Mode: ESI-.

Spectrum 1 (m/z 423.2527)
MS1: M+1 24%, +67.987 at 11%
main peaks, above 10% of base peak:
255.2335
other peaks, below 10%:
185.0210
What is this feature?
Likely formula C20H41O7P ([M-H]-, ion C20H40O7P-). Likely class: Glycerophospholipids. Confidence 0.97. Retention 9.0 min. Collision energy 30.
Peaks: 255.2335 = C16H31O2-
Ranked candidates for C20H41O7P [M-H]-: CCCCCCCCCCCCCCCC(=O)OCC(O)COP(=O)(O)OC, p=0.46; CCCCCCCCCCCCCCCC(=O)OC(CO)COP(=O)(O)OC (in silico), p=0.04; other, p=0.50

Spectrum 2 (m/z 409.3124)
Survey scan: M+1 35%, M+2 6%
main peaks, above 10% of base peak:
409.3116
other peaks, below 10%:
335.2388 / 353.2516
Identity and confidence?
Likely formula C28H42O2 ([M-H]-, ion C28H41O2-). Confidence 0.85. Retention 9.0 min. Collision energy 30.
Peaks: 335.2388 = C24H31O- (C4H10O lost); 409.3116 = C28H41O2- precursor

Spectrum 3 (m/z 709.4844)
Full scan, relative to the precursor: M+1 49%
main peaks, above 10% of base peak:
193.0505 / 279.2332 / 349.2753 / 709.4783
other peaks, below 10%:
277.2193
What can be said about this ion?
Likely formula C40H71O8P ([M-H]-, ion C40H70O8P-). Likely class: Glycerophospholipids. Confidence 0.88. Retention 9.0 min. Collision energy 30.
Peaks: 193.0505 = C10H9O4-; 279.2332 = C18H31O2-; 349.2753 = C22H37O3-; 709.4783 = C40H70O8P- precursor

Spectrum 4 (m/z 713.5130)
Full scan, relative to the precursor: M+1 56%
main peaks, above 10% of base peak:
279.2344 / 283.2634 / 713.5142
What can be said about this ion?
Ion formula C40H74O8P-; adduct and structure open. This scan alone may not settle the call. Retention 9.0 min. Collision energy 30.

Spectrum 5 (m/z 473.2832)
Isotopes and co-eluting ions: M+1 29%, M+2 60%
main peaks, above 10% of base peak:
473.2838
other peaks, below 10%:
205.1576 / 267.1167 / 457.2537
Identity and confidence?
Ion formula C28H42O4P-; adduct and structure open. This scan alone may not settle the call. Retention 9.1 min. Collision energy 30.

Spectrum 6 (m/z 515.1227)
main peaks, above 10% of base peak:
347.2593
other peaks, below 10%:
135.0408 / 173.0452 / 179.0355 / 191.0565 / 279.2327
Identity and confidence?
Ion formula C25H23O12-; adduct and structure open. Some main peaks are unassigned, so the spectrum may be mixed. The spectrum may be mixed. Retention 9.1 min. Collision energy 30.

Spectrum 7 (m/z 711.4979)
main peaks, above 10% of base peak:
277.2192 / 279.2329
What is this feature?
Ion formula C40H72O8P-; adduct and structure open. This scan alone may not settle the call. Retention 9.1 min. Collision energy 30.

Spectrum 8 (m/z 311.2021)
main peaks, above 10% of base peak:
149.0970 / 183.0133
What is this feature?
Likely formula C21H28O2 ([M-H]-, ion C21H27O2-). Likely class: Benzene and substituted derivatives. Confidence 0.78. Retention 9.1 min. Collision energy 30.
Peaks: 149.0970 = C10H13O-
Ranked candidates for C21H28O2 [M-H]-: 2-[(3,5-diethyl-2-hydroxyphenyl)methyl]-4,6-diethylphenol, CCc1cc(CC)c(O)c(Cc2cc(CC)cc(CC)c2O)c1, p=0.10; Cc1cc(Cc2cc(C)c(C(C)C)cc2O)c(O)cc1C(C)C, p=0.07; 2-tert-butyl-6-[(3-tert-butyl-2-hydroxyphenyl)methyl]phenol, CC(C)(C)c1cccc(Cc2cccc(C(C)(C)C)c2O)c1O, p=0.06; 4-tert-butyl-2-[(5-tert-butyl-2-hydroxyphenyl)methyl]phenol, CC(C)(C)c1ccc(O)c(Cc2cc(C(C)(C)C)ccc2O)c1, p=0.06; other, p=0.71

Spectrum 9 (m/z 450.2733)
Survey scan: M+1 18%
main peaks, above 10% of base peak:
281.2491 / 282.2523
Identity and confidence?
Ion formula C22H42O7P-; adduct and structure open. The selected precursor is its M+1 isotope peak. Retention 9.1 min. Collision energy 30.

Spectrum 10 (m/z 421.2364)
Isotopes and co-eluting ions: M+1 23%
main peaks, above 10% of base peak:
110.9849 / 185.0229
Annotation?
Ion formula C20H38O7P-; adduct and structure open. This scan alone may not settle the call. Retention 9.1 min. Collision energy 30.

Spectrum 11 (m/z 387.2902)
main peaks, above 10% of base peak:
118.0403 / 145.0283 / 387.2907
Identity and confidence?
Ion formula C25H39O3-; adduct and structure open. This scan alone may not settle the call. Retention 9.2 min. Collision energy 30.

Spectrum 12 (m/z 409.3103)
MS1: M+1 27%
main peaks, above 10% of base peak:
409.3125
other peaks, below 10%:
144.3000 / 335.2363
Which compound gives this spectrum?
Likely formula C28H42O2 ([M-H]-, ion C28H41O2-). This scan alone may not settle the call. Confidence 0.79. Retention 9.2 min. Collision energy 30.
Peaks: 335.2363 = C24H31O- (C4H10O lost); 409.3125 = C28H41O2- precursor

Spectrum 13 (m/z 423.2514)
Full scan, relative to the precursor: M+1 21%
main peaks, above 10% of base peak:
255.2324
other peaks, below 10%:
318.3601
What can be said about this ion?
Tentative composition C20H40O7P-. This scan alone may not settle the call. Confidence 0.85. Retention 9.2 min. Collision energy 30.
Peaks: 255.2324 = C16H31O2-
Ranked candidates for C20H41O7P [M-H]-: CCCCCCCCCCCCCCCC(=O)OCC(O)COP(=O)(O)OC, p=0.26; (2-methoxy-3-phosphonooxypropyl) hexadecanoate, CCCCCCCCCCCCCCCC(=O)OCC(COP(=O)(O)O)OC, p=0.05; (4-hexadecanoyloxy-4,4-dihydroxybutyl)phosphonic acid, CCCCCCCCCCCCCCCC(=O)OC(O)(O)CCCP(=O)(O)O, p=0.04; other, p=0.65

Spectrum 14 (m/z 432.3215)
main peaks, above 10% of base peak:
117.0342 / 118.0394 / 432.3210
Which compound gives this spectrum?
Likely formula C27H44O4 ([M-H]-, ion C27H43O4-). The selected precursor is its M+1 isotope peak. Confidence 0.91. Retention 9.2 min. Collision energy 30.

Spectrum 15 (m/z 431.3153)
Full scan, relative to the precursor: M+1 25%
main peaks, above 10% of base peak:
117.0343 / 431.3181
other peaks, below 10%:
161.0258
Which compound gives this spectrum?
Likely formula C27H44O4 ([M-H]-, ion C27H43O4-). Confidence 0.99. Retention 9.2 min. Collision energy 30.
Peaks: 117.0343 = C8H5O-; 431.3181 = C27H43O4- precursor

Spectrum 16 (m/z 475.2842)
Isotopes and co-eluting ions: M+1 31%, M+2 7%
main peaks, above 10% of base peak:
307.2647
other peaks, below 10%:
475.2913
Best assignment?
Likely formula C24H45O7P ([M-H]-, ion C24H44O7P-). This scan alone may not settle the call. Confidence 0.78. Retention 9.2 min. Collision energy 30.
Peaks: 307.2647 = C20H35O2-
Ranked candidates for C24H45O7P [M-H]-: CCCCCC=CCC=CCCCCCCCCCC(=O)OCC(O)COP(=O)(O)OC (in silico), p=0.10; other, p=0.90

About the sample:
Sample origin: Ipomoea batatas
Mass spectrometer: Shimadzu LCMS-9030
Material: leaves
Extract: 80% methanol
Strain: Blesbok
Method: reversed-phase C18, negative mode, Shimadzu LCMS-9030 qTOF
Sample metadata: number: 3
Data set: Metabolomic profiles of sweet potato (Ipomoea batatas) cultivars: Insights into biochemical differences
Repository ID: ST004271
